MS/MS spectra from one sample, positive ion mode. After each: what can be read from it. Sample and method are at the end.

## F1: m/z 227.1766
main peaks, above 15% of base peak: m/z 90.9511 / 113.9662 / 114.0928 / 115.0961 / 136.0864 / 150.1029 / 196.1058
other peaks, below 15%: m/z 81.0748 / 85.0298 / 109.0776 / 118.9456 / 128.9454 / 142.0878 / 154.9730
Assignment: Possibly a dimer of the ion at 114.0928. Low-mass fragments fit 142.0878 C7H12NO2+, 114.0928 C6H12NO+, 109.0776 C6H9N2+, 85.0298 C4H5O2+. Eluted at 2.7 min.

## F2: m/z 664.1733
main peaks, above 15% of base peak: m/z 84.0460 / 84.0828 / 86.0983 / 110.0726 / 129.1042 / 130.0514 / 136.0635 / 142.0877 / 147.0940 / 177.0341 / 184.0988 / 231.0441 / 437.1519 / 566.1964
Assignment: Precursor loses H3PO4 to 566.1964. Low-mass fragments fit 142.0877 C7H12NO2+, 84.0460 C4H6NO+. Eluted at 2.7 min.

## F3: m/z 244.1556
main peaks, above 15% of base peak: m/z 85.0301 [C4H5O2+] / 91.0589 / 244.1582
other peaks, below 15%: m/z 84.0820 [C5H10N+] / 86.0176 / 98.0496 / 101.0620 / 116.9847 / 123.0814 [C8H11O+] / 128.0810 / 177.9488 / 182.0284 / 185.0821 [C9H13O4+ (loss of C3H9N)] / 198.0605
Assignment: Ion formula probably C12H22NO4+. (p = 0.86). Eluted at 2.8 min.

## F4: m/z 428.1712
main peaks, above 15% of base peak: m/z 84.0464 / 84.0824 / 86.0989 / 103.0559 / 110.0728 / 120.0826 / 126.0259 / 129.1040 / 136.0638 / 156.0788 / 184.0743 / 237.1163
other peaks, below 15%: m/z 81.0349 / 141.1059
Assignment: Low-mass fragments fit 129.1040 C6H13N2O+, 84.0824 C5H10N+, 81.0349 C5H5O+. Eluted at 2.8 min.

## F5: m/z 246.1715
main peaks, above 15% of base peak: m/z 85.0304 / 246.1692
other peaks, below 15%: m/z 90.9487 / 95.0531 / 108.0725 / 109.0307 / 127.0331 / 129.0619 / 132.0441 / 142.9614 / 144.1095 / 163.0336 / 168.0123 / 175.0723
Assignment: Ion formula probably C12H24NO4+. Much of the strong signal is not assigned to this ion. Eluted at 2.8 min.

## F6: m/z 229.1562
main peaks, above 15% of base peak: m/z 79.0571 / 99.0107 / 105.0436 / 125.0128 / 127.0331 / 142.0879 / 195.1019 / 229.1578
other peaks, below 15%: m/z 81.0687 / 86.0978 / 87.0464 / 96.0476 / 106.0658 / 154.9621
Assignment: Low-mass fragments fit 142.0879 C7H12NO2+, 86.0978 C5H12N+. Eluted at 2.8 min.

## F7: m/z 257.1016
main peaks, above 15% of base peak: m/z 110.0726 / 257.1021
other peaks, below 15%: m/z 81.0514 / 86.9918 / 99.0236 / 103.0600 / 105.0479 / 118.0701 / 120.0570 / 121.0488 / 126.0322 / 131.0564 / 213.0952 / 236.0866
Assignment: No annotation. Eluted at 2.8 min.

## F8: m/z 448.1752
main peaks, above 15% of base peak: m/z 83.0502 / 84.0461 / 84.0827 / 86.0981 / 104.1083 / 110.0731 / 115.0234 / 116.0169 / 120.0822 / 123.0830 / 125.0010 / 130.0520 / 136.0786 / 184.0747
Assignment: Low-mass fragments fit 104.1083 C5H14NO+, 86.0981 C5H12N+, 84.0461 C4H6NO+. Eluted at 2.8 min.

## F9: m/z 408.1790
main peaks, above 15% of base peak: m/z 84.0843 / 86.0982 / 98.9856 [H4O4P+] / 104.1091 / 110.0748 / 120.0826 / 125.0018 / 184.0759 [C12H10NO+] / 185.0765
other peaks, below 15%: m/z 84.0448 [C4H6NO+] / 91.0580 / 102.0508 / 127.0321 / 143.0103 [C2H8O5P+]
Assignment: Ion formula probably C17H31NO8P+. (p = 0.70). Eluted at 2.8 min.

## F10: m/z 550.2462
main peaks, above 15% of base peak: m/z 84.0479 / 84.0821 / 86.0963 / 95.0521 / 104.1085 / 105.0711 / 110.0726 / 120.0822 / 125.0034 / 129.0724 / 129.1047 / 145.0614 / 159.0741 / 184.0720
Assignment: Low-mass fragments fit 104.1085 C5H14NO+, 86.0963 C5H12N+, 84.0821 C5H10N+. Eluted at 2.8 min.

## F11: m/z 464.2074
main peaks, above 15% of base peak: m/z 76.0239 / 76.0413 / 79.0585 / 83.0485 [C5H7O+] / 83.0633 / 84.0460 [C4H6NO+] / 130.0517 / 139.1122 [C9H15O+] / 162.0249 / 179.0534 / 308.0913 [C10H18N3O6S+]
other peaks, below 15%: m/z 85.0410 [C3H5N2O+] / 104.1084 [C5H14NO+] / 252.0703
Assignment: Likely formula C19H33N3O8S ([M+H]+, ion C19H34N3O8S+). (p = 0.86). Eluted at 2.8 min.
Possible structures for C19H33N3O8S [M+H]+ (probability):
- GSHNA, CCCCCC1OC(O)CC1SCC(NC(=O)CCC(N)C(=O)O)C(=O)NCC(=O)O (0.22)
- 4-hydroxynonenal glutathione, CCCCCC(O)C(CC=O)SCC(NC(=O)CCC(N)C(=O)O)C(=O)NCC(=O)O (0.07)
- CCCCCC(O)CC=C(O)NC(CCC(=O)NC(CS)C(=O)NCC(=O)O)C(=O)O (0.07)
- CCCCCCCC(NC(CCC(=O)NC(CS)C(=O)NCC(=O)O)C(=O)O)=C(O)O (0.05)
- CCCCCC1(O)CC(SCC(NC(=O)CCC(N)C(=O)O)C(=O)NCC(=O)O)CO1 (0.05)
- other (0.54)

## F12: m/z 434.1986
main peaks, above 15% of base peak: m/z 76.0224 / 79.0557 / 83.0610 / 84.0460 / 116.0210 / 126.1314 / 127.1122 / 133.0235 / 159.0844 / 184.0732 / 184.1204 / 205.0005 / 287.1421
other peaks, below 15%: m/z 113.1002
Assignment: Low-mass fragments fit 84.0460 C4H6NO+, 83.0610 C4H7N2+, 79.0557 C6H7+. Eluted at 2.9 min.

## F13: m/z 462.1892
main peaks, above 15% of base peak: m/z 83.0492 [C5H7O+] / 84.0461 / 85.0416 / 91.0592 [C4H11S+] / 98.9850 / 111.0270 [C6H7S+] / 116.0169 [C4H6NOS+] / 130.0525 / 139.1125 [C9H15O+] / 162.0832 / 177.0354 / 199.0757 / 212.1131 [C7H18NO6+] / 462.1944 [C19H32N3O8S+ (precursor)]
Assignment: Ion formula probably C19H32N3O8S+. This scan alone may not settle the call. (p = 0.75). Eluted at 2.9 min.

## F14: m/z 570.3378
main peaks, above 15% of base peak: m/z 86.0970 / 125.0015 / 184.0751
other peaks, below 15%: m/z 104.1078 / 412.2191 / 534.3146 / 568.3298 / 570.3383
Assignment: Low-mass fragments fit 104.1078 C5H14NO+, 86.0970 C5H12N+. Eluted at 2.9 min.

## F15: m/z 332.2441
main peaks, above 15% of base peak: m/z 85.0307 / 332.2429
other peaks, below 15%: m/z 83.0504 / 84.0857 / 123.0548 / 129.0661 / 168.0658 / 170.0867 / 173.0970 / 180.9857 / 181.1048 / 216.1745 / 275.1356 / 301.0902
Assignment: Ion formula probably C17H34NO5+. This scan alone may not settle the call. Much of the strong signal is not assigned to this ion. Eluted at 2.9 min.

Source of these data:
Organism or sample type: Mus musculus
Mass spectrometer: maXis
Material: heart tissue
Health: uninfected control
Data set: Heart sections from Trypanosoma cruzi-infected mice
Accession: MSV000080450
